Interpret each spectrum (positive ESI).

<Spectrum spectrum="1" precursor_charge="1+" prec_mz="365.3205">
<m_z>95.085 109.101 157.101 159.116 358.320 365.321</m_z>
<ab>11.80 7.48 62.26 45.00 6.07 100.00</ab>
<ann>"C7H11+" "C8H13+" "C12H13+" "C12H15+" "" "C27H41+ (precursor)"</ann>
</Spectrum>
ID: Ion formula probably C27H41+. This ion alone may not settle the call. Retention time: 9.7 min.

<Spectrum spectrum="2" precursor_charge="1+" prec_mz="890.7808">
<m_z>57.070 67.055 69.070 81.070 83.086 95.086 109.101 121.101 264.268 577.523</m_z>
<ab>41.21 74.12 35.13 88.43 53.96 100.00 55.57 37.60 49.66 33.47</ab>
<ann>"C4H9+" "C5H7+" "C5H9+" "C6H9+" "C6H11+" "C7H11+" "C8H13+" "C9H13+" "C18H34N+" ""</ann>
</Spectrum>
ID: The ion is C55H104NO7+. This scan alone may not settle the call. Retention time: 9.9 min.

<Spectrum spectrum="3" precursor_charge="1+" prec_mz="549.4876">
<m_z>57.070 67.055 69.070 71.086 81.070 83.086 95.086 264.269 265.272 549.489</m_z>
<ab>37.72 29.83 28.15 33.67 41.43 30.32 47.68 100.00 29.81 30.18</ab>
<ann>"C4H9+" "C5H7+" "C5H9+" "C5H11+" "C6H9+" "C6H11+" "C7H11+" "" "" "C35H65O4+ (precursor)"</ann>
</Spectrum>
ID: The ion is C35H65O4+. Class: Glycerolipids. This scan alone may not settle the call. Retention time: 10.0 min.

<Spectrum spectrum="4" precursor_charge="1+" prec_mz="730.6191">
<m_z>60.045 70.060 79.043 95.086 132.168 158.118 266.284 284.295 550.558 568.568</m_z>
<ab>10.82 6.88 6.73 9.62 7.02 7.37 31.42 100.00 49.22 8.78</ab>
<ann>"C2H6NO+" "" "" "C7H11+" "" "C8H16NO2+" "C18H36N+" "C18H38NO+" "C36H72NO2+" "C36H74NO3+"</ann>
</Spectrum>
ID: Probably HexCer 36:0;O2, C42H83NO8, as [M+H]+. Retention time: 10.2 min.

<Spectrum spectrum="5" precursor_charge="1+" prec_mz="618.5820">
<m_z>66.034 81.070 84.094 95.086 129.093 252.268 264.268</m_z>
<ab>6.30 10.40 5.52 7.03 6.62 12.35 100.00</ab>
<ann>"C4H4N+" "C6H9+" "" "C7H11+" "" "C17H34N+" "C18H34N+"</ann>
</Spectrum>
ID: A weak lead: Cer 40:3;O2, C40H75NO3, [M+H]+. Retention time: 10.4 min.

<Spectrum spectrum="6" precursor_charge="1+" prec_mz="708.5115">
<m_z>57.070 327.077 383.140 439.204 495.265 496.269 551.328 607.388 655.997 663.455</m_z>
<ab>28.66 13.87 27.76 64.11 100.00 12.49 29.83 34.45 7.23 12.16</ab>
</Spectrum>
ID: Precursor loses C2H7N to 663.455. Small ions: 57.070 C4H9+. Retention time: 10.5 min.

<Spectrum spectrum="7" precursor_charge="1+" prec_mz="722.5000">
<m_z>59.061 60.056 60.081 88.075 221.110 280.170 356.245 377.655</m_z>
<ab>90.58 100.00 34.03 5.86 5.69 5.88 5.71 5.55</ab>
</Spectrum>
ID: Small ions: 88.075 C4H10NO+, 60.081 C3H10N+, 59.061 C2H7N2+. Retention time: 10.5 min.

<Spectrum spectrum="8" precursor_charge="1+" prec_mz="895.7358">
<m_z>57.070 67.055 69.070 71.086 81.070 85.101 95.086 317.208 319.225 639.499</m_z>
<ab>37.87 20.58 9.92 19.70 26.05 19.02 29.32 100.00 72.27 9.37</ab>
<ann>"C4H9+" "C5H7+" "C5H9+" "C5H11+" "C6H9+" "C6H13+" "C7H11+" "C18H30NaO3+" "C18H32NaO3+" "C39H68NaO5+"</ann>
</Spectrum>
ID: Ion formula probably C55H100NaO7+. Retention time: 11.0 min.

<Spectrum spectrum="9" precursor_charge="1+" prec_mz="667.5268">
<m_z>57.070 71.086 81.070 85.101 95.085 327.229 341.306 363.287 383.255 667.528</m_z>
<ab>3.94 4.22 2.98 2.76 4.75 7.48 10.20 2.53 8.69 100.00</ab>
<ann>"C4H9+" "C5H11+" "C6H9+" "C6H13+" "C7H11+" "C20H32NaO2+" "C21H41O3+" "C21H40NaO3+" "C23H36NaO3+" "C41H72NaO5+ (precursor)"</ann>
</Spectrum>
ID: Ion C41H72NaO5+, likely [M+Na]+ of C41H72O5; structure open. Class: Glycerolipids. Retention time: 11.3 min.

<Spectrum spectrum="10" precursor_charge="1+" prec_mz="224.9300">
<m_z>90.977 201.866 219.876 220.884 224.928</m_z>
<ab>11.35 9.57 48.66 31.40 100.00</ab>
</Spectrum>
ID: Reads as inorganic or metal-containing ion. This scan alone may not settle the call. Retention time: 12.4 min.

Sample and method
Source: Mus musculus
MS platform: Q Exactive
Preparation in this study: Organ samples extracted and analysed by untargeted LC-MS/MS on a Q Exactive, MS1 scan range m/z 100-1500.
Sex: female
Data set: ABX 3D Mouse Plates 22-28
Keywords: 3DMouse
MassIVE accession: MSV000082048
